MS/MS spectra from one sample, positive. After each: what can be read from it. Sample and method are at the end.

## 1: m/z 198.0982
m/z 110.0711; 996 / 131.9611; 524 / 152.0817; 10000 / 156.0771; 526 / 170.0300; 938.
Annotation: Tentative composition C7H12N5O2+. This ion alone may not settle the call. RT = 0.4 min

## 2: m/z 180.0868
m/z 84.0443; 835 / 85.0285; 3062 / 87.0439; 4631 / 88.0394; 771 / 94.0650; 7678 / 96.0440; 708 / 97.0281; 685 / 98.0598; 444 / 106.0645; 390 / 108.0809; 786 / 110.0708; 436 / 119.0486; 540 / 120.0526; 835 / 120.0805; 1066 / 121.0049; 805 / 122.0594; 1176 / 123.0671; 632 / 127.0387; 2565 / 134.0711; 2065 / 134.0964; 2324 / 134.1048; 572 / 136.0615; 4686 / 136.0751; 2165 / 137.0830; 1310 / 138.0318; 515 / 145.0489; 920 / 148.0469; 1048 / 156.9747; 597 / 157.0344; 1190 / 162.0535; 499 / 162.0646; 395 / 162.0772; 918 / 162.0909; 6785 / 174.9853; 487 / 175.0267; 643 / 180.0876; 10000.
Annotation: The ion is C6H14NO5+. A better scan would help confirm this. RT = 0.4 min

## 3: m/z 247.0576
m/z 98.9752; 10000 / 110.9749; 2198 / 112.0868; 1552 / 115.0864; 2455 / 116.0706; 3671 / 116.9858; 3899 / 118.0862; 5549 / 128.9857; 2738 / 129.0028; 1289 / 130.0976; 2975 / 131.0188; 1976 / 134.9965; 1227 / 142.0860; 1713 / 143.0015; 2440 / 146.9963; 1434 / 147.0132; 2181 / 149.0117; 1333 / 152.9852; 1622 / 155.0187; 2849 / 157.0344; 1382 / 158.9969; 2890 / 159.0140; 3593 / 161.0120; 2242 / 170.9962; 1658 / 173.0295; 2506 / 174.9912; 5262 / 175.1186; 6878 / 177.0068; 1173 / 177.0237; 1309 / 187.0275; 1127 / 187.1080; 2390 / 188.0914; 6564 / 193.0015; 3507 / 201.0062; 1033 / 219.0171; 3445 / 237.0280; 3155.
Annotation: Low-mass fragments fit 142.0860 C7H12NO2+, 118.0862 C5H12NO2+, 116.0706 C5H10NO2+, 115.0864 C5H11N2O+, 112.0868 C5H10N3+. RT = 0.4 min

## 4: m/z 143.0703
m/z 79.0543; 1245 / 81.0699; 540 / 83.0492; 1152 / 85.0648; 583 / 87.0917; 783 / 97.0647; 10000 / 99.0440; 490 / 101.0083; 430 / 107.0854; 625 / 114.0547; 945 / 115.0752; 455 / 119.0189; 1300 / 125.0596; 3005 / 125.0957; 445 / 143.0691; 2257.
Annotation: Likely formula C7H10O3 ([M+H]+, ion C7H11O3+). Confidence 0.70. RT = 0.5 min.
Peak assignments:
143.0691 = C7H11O3+ precursor
125.0596 = C7H9O2+ (H2O lost)
115.0752 = C6H11O2+ (CO lost)
99.0440 = C5H7O2+ (C2H4O lost)
97.0647 = C6H9O+ (CH2O2 lost)
85.0648 = C5H9O+ (C2H2O2 lost)
83.0492 = C5H7O+ (C2H4O2 lost)
81.0699 = C6H9+ (CH2O3 lost)
79.0543 = C6H7+ (CH2O2 + H2O lost)

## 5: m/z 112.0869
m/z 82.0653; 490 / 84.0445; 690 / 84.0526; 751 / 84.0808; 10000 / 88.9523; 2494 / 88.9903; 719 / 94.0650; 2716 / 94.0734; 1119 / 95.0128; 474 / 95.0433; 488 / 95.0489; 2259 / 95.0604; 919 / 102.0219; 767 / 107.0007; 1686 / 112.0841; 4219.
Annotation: Likely formula C5H9N3 ([M+H]+, ion C5H10N3+). RT = 0.5 min

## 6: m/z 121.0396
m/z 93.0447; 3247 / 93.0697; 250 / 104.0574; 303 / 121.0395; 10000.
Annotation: Likely formula C6H4N2O ([M+H]+, ion C6H5N2O+). Confidence 0.83. RT = 0.5 min.
Peak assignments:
121.0395 = C6H5N2O+ precursor
93.0447 = C5H5N2+ (CO lost)

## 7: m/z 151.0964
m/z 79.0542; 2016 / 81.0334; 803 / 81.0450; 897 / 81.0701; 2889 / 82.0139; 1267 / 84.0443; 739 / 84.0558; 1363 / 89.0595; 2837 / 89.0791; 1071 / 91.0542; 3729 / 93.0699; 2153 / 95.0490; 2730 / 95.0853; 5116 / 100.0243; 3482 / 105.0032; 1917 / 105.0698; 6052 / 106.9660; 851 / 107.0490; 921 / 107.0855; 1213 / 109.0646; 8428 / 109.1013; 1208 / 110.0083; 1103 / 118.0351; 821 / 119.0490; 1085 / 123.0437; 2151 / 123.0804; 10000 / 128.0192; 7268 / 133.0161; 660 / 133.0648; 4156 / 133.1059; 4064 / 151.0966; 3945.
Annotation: Tentative composition C6H15O4+. Much of the strong signal is not assigned to this ion. RT = 0.4 min

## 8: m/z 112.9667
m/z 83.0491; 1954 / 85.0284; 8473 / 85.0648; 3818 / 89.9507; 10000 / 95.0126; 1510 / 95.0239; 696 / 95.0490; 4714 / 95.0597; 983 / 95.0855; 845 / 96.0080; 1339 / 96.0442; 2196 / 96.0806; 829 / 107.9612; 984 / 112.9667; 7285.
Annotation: Not annotated. RT = 0.4 min

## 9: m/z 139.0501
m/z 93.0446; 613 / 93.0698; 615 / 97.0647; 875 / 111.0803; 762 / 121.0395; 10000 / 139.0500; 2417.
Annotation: [M+H]+ of C6H6N2O2; best candidate, uncertain: Urocanic acid, O=C(O)C=Cc1cnc[nH]1. Confidence 0.65. RT = 0.5 min.
Candidates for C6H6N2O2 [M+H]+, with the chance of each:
Urocanic acid, O=C(O)C=Cc1cnc[nH]1 (65%)
none of these (35%)
Peak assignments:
139.0500 = C6H7N2O2+ precursor
121.0395 = C6H5N2O+ (H2O lost)
93.0446 = C5H5N2+ (CH2O2 lost)

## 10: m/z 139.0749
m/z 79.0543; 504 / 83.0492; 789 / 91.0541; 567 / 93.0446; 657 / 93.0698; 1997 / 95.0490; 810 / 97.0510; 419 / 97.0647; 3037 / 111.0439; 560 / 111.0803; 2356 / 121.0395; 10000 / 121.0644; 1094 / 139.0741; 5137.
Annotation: The ion is C8H11O2+. RT = 0.5 min

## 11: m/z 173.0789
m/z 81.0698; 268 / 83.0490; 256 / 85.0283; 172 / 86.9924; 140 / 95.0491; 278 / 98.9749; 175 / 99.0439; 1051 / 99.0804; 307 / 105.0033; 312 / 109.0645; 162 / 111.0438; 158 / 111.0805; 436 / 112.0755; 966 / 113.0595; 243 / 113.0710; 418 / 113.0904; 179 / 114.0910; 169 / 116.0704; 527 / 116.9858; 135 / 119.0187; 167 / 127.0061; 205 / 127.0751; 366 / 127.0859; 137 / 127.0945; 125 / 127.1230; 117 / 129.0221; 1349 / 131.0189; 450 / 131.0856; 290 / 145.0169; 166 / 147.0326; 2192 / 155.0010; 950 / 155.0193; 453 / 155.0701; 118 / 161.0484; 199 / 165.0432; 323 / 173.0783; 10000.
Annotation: Tentative composition C6H14NaO4+. This ion alone may not settle the call. RT = 0.4 min

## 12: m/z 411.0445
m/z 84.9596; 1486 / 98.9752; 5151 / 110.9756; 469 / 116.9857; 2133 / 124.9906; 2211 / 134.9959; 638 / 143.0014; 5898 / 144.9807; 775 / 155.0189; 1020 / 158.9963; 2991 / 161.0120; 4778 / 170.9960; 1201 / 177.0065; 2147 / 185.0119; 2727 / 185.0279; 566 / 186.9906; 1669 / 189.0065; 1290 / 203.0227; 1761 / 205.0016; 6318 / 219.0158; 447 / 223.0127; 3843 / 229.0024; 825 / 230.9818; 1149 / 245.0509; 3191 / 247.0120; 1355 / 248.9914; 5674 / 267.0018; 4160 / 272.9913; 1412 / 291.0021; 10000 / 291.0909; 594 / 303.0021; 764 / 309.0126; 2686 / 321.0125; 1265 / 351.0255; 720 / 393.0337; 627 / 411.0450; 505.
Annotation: Tentative formulas, best first: C11H15N4O11S+ 0.31. Mass differences fit C6H10O5 to 248.9914, C6H12O6 to 230.9818. RT = 0.4 min

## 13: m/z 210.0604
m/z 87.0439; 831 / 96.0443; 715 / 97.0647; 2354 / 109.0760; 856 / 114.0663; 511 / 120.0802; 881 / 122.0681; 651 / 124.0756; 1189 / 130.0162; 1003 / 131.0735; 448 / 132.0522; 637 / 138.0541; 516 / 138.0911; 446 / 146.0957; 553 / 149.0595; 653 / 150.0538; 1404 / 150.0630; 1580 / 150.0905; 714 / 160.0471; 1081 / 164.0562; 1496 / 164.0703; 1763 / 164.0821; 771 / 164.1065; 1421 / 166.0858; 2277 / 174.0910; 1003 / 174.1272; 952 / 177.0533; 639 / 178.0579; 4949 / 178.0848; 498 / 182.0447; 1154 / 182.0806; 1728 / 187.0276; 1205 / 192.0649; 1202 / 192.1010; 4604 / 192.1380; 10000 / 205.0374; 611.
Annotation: Tentative composition C6H12NO7+. This ion alone may not settle the call. RT = 0.4 min

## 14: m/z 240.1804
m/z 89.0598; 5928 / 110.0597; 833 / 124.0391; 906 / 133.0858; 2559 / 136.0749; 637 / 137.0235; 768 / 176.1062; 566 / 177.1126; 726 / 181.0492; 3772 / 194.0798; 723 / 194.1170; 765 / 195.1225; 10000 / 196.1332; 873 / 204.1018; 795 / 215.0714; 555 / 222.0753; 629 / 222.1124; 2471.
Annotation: [M+NH4]+ of C10H22O5; best candidate, uncertain: 3,6,9,12-Tetraoxatetradecan-1-ol, CCOCCOCCOCCOCCO. Likely class: Organooxygen compounds. Confidence 0.60. RT = 0.5 min.
Candidates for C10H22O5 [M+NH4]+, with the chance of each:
3,6,9,12-Tetraoxatetradecan-1-ol, CCOCCOCCOCCOCCO (60%)
none of these (40%)
Peak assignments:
195.1225 = C8H19O5+ (C2H7N lost)
177.1126 = C8H17O4+ (C2H9NO lost)
89.0598 = C4H9O2+ (C6H17NO3 lost)

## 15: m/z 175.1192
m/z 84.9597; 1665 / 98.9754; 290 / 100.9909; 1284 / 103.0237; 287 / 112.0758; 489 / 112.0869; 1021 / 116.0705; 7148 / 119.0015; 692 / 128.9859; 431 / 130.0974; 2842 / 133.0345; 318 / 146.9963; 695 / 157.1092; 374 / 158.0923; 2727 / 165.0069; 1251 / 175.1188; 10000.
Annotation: [M+H]+ of C6H14N4O2; a weak lead is Arginine, NC(N)=NCCCC(N)C(=O)O or something close to it. Confidence 0.56. RT = 0.4 min.
Candidates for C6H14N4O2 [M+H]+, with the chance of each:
Arginine, NC(N)=NCCCC(N)C(=O)O (48%)
none of these (52%)
Peak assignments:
175.1188 = C6H15N4O2+ precursor
158.0923 = C6H12N3O2+ (NH3 lost)
157.1092 = C6H13N4O+ (H2O lost)
130.0974 = C5H12N3O+ (CH3NO lost)
116.0705 = C5H10NO2+ (CH5N3 lost)
112.0869 = C5H10N3+ (CH5NO2 lost)

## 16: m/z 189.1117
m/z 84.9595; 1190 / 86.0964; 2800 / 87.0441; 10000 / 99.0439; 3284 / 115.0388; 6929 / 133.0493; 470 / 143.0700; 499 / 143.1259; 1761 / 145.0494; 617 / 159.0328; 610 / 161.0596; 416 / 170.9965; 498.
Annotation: Low-mass fragments fit 115.0388 C5H7O3+, 99.0439 C5H7O2+, 87.0441 C4H7O2+, 86.0964 C5H12N+. Possible markers: 86.0964 (leucine or isoleucine immonium). RT = 0.5 min

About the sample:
Species named by the depositors: Homo sapiens
MS platform: Q Exactive
Preparation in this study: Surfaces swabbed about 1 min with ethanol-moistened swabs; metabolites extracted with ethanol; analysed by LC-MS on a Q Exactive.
Setting: house
Material: surface swab
Extract: ethanol
Project: Homechem LCMS data
